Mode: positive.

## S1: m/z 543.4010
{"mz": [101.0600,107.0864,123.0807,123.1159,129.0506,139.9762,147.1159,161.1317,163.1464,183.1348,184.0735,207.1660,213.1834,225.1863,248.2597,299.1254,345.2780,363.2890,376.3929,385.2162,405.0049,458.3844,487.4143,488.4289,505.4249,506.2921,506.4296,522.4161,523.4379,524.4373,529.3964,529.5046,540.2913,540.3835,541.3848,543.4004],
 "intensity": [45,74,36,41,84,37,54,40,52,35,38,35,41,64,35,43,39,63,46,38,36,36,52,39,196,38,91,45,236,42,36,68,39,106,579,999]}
Best ion formula, uncertain: C32H56NaO5+. This ion alone may not settle the call. tR 621 s.

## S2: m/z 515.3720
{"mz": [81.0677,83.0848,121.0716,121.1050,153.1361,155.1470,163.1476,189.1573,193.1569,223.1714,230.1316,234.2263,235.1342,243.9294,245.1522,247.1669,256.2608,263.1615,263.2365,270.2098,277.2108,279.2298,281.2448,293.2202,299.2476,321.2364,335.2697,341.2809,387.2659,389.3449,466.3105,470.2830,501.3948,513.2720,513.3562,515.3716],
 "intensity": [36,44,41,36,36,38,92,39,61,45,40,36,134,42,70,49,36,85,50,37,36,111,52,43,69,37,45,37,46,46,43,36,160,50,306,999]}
Low-mass fragments fit 163.1476 C12H19+, 83.0848 C6H11+. tR 625 s.

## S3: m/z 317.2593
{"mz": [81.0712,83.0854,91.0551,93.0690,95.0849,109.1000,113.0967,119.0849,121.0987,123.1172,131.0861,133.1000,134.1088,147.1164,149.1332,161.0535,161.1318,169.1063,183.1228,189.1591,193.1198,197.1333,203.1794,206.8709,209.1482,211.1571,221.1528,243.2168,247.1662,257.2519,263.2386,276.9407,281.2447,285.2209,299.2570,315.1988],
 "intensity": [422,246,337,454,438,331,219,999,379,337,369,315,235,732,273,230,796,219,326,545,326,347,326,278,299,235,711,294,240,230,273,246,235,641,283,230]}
Low-mass fragments fit 161.1318 C12H17+, 147.1164 C11H15+, 133.1000 C10H13+, 119.0849 C9H11+, 109.1000 C8H13+, 95.0849 C7H11+, 93.0690 C7H9+, 83.0854 C6H11+. Candidate ion formulas, none certain: C20H33N2O+, score 0.14. tR 626 s.

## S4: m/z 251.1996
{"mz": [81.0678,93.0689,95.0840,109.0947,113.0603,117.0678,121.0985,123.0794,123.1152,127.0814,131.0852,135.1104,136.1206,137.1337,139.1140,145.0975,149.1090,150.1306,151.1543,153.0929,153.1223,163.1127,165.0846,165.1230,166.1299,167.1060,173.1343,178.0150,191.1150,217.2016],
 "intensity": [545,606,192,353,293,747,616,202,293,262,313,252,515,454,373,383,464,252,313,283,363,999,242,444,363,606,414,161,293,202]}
Low-mass fragments fit 93.0689 C7H9+. tR 655 s.

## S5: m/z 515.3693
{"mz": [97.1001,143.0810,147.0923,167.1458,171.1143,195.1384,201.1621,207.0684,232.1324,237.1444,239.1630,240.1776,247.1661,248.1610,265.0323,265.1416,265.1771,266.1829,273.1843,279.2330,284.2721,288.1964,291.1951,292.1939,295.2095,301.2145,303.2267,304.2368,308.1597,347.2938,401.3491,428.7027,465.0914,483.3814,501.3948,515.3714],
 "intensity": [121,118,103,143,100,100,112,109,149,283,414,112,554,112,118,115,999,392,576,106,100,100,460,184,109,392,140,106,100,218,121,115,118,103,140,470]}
Low-mass fragments fit 143.0810 C6H11N2O2+, 97.1001 C7H13+. tR 655 s.

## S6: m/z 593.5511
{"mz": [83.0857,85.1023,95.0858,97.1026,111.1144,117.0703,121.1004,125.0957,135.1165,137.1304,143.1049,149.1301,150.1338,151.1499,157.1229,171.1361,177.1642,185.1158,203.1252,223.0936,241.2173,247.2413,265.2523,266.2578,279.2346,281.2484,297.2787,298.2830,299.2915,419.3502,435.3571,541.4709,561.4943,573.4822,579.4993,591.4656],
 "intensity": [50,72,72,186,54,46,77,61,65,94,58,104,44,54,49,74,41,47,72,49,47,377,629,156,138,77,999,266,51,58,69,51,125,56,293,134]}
Best ion formula, uncertain: C38H73O4+. Confidence 0.61. tR 708 s.
Peak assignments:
297.2787: C19H37O2+
265.2523: C18H33O+
247.2413: C18H31+
185.1158: C10H17O3+
135.1165: C10H15+
125.0957: C8H13O+
121.1004: C9H13+
117.0703: C9H9+
95.0858: C7H11+
83.0857: C6H11+

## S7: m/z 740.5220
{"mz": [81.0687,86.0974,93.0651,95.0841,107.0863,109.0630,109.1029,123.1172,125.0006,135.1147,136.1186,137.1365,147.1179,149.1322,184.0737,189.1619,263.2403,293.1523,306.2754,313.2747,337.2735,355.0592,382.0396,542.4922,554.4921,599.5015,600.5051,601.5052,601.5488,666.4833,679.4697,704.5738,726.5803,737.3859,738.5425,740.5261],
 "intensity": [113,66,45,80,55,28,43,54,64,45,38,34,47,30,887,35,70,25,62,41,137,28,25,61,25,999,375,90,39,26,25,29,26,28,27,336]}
Ion formula C41H75NO8P+; adduct and structure open. This scan alone may not settle the call. tR 741 s.

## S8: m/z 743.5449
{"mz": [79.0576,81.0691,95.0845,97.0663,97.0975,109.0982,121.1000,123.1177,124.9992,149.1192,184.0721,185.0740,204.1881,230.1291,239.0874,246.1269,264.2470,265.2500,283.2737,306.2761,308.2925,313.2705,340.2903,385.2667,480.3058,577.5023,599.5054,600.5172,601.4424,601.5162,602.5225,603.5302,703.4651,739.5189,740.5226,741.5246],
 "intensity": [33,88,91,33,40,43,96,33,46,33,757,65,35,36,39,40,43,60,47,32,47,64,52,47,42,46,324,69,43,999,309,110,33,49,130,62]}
Low-mass fragments fit 121.1000 C9H13+, 95.0845 C7H11+, 81.0691 C6H9+. tR 799 s.

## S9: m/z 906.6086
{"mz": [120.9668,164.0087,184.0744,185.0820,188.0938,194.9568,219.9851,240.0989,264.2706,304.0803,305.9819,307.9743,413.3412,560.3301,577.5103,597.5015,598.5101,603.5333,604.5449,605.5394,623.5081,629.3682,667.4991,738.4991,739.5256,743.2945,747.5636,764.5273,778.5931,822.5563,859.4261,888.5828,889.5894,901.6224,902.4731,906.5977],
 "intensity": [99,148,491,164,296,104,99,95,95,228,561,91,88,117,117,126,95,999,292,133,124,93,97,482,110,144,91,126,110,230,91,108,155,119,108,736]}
Best ion formula, uncertain: C47H89NO13P+. This scan alone may not settle the call. Confidence 0.75. tR 802 s.
Peak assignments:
906.5977: C47H89NO13P+ (precursor)
778.5931: C42H85NO9P+
764.5273: C36H79NO13P+
747.5636: C45H80O6P+
739.5256: C42H76O8P+
623.5081: C34H71O9+
603.5333: C39H71O4+
413.3412: C28H45O2+
304.0803: C15H14NO6+
240.0989: C8H19NO5P+
219.9851: C2H7NO9P+
185.0820: C12H11NO+•
184.0744: C12H10NO+

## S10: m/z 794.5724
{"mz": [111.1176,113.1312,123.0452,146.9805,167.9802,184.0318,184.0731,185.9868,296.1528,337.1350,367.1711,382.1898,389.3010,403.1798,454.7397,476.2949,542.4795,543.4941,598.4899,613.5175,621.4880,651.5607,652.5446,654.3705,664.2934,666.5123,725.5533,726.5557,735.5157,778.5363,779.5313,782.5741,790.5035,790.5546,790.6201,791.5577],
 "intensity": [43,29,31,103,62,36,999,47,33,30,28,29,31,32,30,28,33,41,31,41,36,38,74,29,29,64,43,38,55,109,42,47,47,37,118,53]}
Ion C45H81NO8P+, likely [M+H]+ of C45H80NO8P; structure open. Class: Glycerophospholipids. This scan alone may not settle the call. Confidence 0.86. tR 848 s.
Peak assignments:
778.5363: C44H77NO8P+ loss of CH4
613.5175: C40H69O4+
543.4941: C33H67O5+
184.0731: C5H15NO4P+

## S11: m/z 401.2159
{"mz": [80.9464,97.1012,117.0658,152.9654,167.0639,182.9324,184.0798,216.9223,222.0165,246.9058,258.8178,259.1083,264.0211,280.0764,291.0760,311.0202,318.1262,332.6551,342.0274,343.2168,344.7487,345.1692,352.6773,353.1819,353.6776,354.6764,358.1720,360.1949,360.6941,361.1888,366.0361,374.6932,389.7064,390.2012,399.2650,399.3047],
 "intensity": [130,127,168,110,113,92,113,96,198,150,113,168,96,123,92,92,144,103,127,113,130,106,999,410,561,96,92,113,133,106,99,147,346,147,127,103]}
Low-mass fragments fit 117.0658 C4H9N2O2+, 97.1012 C7H13+. tR 866 s.

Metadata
Species: Homo sapiens
Mass spectrometer: maXis 4G
Preparation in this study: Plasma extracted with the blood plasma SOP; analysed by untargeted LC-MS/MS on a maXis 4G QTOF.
Clinical group: liver cirrhosis
Material: blood plasma
Data set: Nobel twin study blood plasma
